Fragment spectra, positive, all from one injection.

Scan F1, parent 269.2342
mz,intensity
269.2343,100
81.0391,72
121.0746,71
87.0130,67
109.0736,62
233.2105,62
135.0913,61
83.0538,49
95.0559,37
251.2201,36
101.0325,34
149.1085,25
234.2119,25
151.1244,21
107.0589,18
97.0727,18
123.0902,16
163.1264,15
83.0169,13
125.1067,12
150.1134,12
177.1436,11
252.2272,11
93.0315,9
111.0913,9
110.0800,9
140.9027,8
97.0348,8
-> Precursor loses 2 H2O to 233.2105. Fragments with one fitting formula: 125.1067 C7H13N2+, 111.0913 C6H11N2+. No formula scored well. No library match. RT 5.7 min.

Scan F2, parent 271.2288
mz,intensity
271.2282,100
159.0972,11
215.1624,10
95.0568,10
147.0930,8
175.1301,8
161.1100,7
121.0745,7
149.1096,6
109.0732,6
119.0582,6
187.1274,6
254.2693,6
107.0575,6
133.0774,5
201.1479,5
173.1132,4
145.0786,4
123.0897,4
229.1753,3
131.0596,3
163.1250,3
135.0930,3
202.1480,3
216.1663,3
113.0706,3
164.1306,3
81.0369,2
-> No formula scored well. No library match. RT 5.8 min.

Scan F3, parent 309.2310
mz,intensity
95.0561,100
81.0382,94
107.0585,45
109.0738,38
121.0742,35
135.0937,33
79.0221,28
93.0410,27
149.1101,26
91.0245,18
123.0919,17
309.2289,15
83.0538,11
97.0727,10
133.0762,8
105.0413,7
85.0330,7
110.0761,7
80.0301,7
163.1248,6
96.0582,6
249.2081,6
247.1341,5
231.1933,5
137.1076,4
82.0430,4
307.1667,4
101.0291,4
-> Fragments with one fitting formula: 133.0762 C8H9N2+, 123.0919 C7H11N2+. No formula scored well. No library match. RT 5.5 min.

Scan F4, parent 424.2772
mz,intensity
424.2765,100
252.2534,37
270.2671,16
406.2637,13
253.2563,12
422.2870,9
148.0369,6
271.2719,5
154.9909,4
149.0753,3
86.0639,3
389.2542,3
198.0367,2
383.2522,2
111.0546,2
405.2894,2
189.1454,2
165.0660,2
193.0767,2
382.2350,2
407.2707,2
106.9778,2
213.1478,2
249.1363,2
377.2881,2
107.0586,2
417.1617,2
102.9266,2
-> Precursor loses H2O to 406.2637. Fragments with one fitting formula: 111.0546 C5H7N2O+. No formula scored well. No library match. RT 5.5 min.

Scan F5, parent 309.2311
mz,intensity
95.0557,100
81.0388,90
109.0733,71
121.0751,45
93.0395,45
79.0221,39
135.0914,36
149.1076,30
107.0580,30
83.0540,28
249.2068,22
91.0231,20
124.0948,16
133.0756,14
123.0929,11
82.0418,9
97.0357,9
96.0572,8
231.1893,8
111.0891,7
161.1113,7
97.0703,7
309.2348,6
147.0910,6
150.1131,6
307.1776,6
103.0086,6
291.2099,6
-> Fragments with one fitting formula: 149.1076 C9H13N2+, 147.0910 C9H11N2+, 135.0914 C8H11N2+, 133.0756 C8H9N2+. No formula scored well. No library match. RT 5.5 min.

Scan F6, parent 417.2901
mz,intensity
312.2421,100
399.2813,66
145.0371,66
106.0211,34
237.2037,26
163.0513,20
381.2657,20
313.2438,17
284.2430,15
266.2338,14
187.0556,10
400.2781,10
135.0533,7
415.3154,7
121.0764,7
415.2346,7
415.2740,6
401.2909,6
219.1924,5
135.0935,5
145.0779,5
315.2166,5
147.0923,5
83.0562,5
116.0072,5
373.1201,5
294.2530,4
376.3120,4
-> Precursor loses 2 H2O to 381.2657. Fragments with one fitting formula: 121.0764 C7H9N2+. No formula scored well. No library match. RT 5.5 min.

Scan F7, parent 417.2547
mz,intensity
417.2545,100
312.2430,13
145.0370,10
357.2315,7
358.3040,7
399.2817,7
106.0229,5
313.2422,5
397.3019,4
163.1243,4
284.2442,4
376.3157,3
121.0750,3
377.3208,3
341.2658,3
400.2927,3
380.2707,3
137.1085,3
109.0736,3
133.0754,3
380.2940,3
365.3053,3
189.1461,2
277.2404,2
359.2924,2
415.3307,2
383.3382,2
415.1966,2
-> Precursor loses C2H4O2 to 357.2315. Fragments with one fitting formula: 133.0754 C8H9N2+. No formula scored well. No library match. RT 5.6 min.

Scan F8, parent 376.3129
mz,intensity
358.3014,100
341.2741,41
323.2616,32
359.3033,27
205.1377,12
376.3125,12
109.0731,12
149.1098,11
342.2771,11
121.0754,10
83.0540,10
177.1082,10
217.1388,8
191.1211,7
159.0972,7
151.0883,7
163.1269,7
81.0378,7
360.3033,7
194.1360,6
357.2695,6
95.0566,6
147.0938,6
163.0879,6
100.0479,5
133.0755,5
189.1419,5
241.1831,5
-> Precursor loses H2O to 358.3014, H2O + NH3 to 341.2741. Fragments with one fitting formula: 121.0754 C7H9N2+. No formula scored well. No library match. RT 5.6 min.

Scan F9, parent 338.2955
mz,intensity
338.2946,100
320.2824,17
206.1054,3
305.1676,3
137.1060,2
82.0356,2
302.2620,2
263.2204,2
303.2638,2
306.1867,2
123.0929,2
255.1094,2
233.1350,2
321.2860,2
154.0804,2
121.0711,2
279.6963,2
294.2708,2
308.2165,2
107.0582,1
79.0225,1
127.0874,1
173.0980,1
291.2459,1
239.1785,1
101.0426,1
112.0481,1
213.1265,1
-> Precursor loses H2O to 320.2824. Fragments with one fitting formula: 127.0874 C6H11N2O+. No formula scored well. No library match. RT 5.7 min.

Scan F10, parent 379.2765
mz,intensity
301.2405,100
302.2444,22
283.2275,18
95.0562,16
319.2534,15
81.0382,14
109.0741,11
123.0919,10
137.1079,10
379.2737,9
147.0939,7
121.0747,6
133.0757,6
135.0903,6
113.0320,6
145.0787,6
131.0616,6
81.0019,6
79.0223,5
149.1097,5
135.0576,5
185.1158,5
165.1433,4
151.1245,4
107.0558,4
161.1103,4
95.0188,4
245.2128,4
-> Precursor loses C2H4O2 to 319.2534. Fragments with one fitting formula: 137.1079 C8H13N2+, 133.0757 C8H9N2+, 123.0919 C7H11N2+. Candidate ion formulas, none certain: C25H35N2O+ (28% of fragment height). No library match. RT 5.8 min.

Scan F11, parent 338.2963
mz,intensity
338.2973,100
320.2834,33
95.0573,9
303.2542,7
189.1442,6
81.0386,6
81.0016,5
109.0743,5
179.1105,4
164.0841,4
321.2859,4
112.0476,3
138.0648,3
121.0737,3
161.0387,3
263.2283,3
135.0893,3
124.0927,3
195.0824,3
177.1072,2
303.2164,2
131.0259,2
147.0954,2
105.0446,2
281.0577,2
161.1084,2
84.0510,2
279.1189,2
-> Precursor loses H2O to 320.2834. Fragments with one fitting formula: 105.0446 C6H5N2+. No formula scored well. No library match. RT 5.7 min.

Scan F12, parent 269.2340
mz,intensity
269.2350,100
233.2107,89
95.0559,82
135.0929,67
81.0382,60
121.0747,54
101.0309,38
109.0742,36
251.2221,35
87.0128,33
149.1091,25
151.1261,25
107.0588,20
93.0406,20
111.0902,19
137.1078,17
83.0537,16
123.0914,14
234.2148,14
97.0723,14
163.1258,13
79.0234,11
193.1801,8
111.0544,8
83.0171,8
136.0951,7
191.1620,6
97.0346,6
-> Precursor loses H2O to 251.2221, 2 H2O to 233.2107. Fragments with one fitting formula: 137.1078 C8H13N2+, 123.0914 C7H11N2+, 111.0544 C5H7N2O+. No formula scored well. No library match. RT 5.7 min.

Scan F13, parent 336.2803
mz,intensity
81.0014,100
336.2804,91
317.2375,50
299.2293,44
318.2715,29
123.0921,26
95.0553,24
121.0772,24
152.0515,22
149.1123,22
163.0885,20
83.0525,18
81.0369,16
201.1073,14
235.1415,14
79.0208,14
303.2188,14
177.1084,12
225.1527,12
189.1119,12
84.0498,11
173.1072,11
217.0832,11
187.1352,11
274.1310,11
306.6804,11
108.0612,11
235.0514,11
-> Fragments with one fitting formula: 123.0921 C7H11N2+. No formula scored well. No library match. RT 5.5 min.

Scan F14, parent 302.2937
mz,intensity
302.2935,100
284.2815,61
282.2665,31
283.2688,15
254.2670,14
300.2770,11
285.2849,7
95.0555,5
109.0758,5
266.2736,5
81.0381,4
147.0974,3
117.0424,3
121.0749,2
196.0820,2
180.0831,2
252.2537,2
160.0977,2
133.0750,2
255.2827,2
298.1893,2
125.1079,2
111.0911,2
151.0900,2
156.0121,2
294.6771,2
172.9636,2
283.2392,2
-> Precursor loses H2O to 284.2815. No formula scored well. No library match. RT 5.6 min.

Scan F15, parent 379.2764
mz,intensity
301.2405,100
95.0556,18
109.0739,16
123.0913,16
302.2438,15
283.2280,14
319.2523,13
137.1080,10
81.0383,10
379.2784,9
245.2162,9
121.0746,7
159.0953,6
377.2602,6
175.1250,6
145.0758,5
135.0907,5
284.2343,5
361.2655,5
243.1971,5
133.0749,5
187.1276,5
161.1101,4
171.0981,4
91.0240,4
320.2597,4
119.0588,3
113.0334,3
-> Candidate ion formulas, none certain: C25H35N2O+ (45% of fragment height). Top candidate: [M+H]+ of C25H34N2O. Under C25H35N2O+: fragments: 361.2655 C25H33N2+, 145.0758 C9H9N2+, 137.1080 C8H13N2+, 135.0907 C8H11N2+, 123.0913 C7H11N2+. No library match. RT 5.8 min.

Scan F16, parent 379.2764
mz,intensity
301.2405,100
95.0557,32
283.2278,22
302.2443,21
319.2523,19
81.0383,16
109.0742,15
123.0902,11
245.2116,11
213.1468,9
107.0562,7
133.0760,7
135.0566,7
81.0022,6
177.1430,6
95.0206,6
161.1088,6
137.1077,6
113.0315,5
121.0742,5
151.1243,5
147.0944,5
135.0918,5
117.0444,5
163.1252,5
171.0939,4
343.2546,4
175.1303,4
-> Precursor loses C2H4O2 to 319.2523. Fragments with one fitting formula: 137.1077 C8H13N2+, 133.0760 C8H9N2+. No formula scored well. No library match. RT 5.9 min.

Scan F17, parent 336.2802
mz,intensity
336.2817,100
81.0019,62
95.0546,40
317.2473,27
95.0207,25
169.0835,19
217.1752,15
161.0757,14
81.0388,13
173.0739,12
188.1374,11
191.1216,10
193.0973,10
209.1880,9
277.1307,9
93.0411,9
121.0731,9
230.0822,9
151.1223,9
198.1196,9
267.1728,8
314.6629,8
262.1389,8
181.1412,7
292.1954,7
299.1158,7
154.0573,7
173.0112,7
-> No formula scored well. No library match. RT 5.5 min.

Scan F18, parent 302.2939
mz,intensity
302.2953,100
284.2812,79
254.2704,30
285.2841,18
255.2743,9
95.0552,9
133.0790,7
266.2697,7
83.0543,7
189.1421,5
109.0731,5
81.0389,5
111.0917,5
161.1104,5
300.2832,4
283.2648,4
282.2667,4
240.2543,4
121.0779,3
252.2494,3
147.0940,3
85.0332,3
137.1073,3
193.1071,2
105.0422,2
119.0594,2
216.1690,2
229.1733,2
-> Precursor loses H2O to 284.2812. No formula scored well. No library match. RT 5.6 min.

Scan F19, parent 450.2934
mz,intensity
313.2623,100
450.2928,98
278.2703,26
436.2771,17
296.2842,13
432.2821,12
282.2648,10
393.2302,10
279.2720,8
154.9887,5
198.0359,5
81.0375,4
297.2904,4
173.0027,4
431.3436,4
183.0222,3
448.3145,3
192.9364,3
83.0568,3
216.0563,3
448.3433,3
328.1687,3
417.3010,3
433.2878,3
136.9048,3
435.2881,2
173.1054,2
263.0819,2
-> Precursor loses H2O to 432.2821. No formula scored well. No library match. RT 5.8 min.

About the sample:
Organism: Homo sapiens
Acquired on: maXis
Material: feces on swab
Treatment: storage in 100% ethanol
Title: 20200205 FecalKit LCMS Evaluation
MassIVE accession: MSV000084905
